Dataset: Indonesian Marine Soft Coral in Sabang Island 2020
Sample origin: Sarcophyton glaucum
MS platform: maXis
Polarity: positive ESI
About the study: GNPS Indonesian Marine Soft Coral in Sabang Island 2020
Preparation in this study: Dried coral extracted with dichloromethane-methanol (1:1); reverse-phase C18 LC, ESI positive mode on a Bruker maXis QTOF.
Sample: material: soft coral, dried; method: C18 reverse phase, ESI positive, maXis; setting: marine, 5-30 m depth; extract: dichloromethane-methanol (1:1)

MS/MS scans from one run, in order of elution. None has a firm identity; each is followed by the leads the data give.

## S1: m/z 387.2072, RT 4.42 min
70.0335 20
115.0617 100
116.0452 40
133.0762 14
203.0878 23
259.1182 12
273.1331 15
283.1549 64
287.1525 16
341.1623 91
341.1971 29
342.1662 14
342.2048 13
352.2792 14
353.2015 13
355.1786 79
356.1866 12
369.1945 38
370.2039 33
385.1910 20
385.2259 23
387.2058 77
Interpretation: No confident formula. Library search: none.

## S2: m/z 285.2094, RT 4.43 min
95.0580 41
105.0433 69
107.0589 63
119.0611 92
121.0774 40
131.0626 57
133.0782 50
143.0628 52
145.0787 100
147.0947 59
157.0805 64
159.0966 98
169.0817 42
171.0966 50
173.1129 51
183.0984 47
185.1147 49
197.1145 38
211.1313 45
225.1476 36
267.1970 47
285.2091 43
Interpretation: No confident formula. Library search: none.

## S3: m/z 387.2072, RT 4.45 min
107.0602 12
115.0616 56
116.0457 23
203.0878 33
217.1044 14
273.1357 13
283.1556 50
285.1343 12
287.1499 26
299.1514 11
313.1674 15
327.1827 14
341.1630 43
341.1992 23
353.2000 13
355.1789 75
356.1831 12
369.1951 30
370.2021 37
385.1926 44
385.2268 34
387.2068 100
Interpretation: Neutral losses: H2O to 369.1951. Small ions: 107.0602 C6H7N2+. Ranked ion formulas (unconfirmed): C17H31N4O4S+ (score 0.32, explains 60%). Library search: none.

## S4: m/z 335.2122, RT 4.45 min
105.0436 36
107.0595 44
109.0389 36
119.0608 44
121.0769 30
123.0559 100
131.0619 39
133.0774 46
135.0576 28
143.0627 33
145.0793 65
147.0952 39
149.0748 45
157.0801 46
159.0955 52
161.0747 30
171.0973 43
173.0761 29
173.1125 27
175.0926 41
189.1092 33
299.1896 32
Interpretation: Neutral losses: 2 H2O to 299.1896. Small ions: 123.0559 C6H7N2O+, 119.0608 C7H7N2+. No confident formula. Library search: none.

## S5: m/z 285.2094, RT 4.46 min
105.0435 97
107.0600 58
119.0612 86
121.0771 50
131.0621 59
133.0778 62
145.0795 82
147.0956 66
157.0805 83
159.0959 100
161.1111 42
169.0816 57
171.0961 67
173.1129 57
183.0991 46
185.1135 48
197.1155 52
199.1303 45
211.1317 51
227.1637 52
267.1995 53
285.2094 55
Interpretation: No confident formula. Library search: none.

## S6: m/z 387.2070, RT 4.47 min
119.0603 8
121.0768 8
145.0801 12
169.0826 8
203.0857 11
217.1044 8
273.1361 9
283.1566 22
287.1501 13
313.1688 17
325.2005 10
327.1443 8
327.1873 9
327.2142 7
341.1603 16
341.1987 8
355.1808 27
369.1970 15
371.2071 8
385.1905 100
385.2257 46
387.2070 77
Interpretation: Neutral losses: CH4O to 355.1808. Small ions: 119.0603 C7H7N2+. No confident formula. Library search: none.

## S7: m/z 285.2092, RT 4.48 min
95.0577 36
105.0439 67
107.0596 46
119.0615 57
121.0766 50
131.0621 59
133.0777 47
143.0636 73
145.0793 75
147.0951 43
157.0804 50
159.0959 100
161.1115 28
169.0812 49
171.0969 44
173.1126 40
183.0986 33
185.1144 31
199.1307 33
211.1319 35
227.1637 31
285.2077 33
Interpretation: No confident formula. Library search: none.

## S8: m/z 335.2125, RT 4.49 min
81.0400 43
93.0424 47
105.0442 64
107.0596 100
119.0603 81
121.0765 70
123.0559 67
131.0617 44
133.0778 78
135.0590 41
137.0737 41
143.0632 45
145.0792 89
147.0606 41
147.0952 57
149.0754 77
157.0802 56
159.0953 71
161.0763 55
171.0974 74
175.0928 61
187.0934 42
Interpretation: Small ions: 119.0603 C7H7N2+, 105.0442 C6H5N2+. No confident formula. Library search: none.

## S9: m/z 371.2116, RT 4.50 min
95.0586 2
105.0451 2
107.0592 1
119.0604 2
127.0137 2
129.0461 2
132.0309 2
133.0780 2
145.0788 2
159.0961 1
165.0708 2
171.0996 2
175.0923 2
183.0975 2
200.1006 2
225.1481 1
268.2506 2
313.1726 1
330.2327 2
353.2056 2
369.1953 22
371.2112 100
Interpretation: Small ions: 119.0604 C7H7N2+, 105.0451 C6H5N2+. No confident formula. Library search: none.

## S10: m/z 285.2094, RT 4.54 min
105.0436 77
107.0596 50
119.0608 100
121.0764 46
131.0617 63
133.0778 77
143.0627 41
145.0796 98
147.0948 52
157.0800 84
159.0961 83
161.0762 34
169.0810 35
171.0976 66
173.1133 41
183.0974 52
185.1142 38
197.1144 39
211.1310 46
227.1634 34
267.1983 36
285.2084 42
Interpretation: Neutral losses: H2O to 267.1983. Small ions: 119.0608 C7H7N2+. No confident formula. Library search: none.

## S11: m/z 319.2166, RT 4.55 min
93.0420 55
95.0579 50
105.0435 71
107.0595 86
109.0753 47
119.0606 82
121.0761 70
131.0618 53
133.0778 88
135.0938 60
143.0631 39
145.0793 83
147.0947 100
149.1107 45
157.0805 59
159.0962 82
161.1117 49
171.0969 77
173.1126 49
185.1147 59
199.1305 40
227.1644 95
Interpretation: Small ions: 119.0606 C7H7N2+. No confident formula. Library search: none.

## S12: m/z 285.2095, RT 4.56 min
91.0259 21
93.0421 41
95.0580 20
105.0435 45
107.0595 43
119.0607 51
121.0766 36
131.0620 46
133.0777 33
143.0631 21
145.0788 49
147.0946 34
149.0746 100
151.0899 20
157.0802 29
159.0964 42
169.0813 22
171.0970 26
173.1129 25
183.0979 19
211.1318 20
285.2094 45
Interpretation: Small ions: 119.0607 C7H7N2+. No confident formula. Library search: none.

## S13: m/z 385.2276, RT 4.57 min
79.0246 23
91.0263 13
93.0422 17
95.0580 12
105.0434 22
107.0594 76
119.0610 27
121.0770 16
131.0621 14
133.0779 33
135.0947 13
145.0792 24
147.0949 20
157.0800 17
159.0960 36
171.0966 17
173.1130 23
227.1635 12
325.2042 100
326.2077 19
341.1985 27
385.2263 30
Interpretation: No confident formula. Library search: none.

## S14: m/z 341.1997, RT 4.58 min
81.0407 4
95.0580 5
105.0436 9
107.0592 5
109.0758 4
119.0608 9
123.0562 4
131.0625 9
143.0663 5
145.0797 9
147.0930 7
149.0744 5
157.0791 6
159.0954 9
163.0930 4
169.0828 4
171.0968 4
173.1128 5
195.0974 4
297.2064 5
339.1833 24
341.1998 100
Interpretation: Small ions: 119.0608 C7H7N2+, 109.0758 C6H9N2+. No confident formula. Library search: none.

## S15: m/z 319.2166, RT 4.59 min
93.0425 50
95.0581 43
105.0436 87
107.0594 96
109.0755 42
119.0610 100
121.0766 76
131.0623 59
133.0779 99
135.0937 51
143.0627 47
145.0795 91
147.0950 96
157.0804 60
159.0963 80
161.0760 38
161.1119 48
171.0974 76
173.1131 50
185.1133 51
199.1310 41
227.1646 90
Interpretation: Small ions: 109.0755 C6H9N2+. No confident formula. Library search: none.

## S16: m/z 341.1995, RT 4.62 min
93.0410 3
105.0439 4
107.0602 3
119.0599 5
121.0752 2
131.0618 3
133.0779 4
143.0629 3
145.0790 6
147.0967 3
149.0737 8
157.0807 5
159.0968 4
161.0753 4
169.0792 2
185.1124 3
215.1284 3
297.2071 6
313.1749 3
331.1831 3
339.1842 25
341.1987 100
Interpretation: Small ions: 119.0599 C7H7N2+, 107.0602 C6H7N2+. No confident formula. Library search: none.

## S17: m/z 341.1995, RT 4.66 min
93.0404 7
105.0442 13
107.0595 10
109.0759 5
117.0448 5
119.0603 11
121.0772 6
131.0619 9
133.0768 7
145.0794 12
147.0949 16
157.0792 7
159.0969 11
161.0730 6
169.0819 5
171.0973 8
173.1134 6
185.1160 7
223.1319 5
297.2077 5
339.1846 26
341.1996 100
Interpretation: Small ions: 119.0603 C7H7N2+, 117.0448 C7H5N2+, 109.0759 C6H9N2+, 105.0442 C6H5N2+. No confident formula. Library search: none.

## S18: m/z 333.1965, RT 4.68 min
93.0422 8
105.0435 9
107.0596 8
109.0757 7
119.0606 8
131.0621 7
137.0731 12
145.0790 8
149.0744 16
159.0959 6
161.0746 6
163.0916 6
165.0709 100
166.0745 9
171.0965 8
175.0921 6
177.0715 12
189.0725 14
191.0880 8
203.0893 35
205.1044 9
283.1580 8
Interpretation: Small ions: 119.0606 C7H7N2+, 109.0757 C6H9N2+. No confident formula. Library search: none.

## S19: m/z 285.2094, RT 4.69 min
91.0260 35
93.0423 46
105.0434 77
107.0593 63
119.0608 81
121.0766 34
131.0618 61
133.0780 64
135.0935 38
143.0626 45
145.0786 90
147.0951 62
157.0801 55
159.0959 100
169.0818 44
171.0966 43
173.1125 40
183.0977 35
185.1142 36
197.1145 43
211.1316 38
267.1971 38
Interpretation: Neutral losses: H2O to 267.1971. Small ions: 119.0608 C7H7N2+. No confident formula. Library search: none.

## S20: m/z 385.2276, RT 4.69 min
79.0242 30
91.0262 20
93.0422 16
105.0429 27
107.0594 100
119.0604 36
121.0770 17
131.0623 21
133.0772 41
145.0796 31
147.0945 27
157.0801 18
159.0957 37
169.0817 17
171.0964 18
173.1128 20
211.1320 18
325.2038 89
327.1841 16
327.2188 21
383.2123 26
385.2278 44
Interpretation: Small ions: 119.0604 C7H7N2+. No confident formula. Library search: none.

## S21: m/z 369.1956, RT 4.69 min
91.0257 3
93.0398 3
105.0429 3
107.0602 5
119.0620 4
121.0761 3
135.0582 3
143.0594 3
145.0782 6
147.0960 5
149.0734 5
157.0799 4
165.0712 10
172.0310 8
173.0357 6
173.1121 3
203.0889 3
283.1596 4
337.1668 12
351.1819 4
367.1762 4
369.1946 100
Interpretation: Small ions: 107.0602 C6H7N2+. No confident formula. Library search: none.

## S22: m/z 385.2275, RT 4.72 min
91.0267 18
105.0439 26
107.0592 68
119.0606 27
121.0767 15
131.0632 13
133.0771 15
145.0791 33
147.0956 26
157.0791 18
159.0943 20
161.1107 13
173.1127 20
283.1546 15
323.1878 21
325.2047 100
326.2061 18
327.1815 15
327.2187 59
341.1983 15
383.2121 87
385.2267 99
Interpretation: Neutral losses: C2H4O2 to 325.2047. Small ions: 119.0606 C7H7N2+. No confident formula. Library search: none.
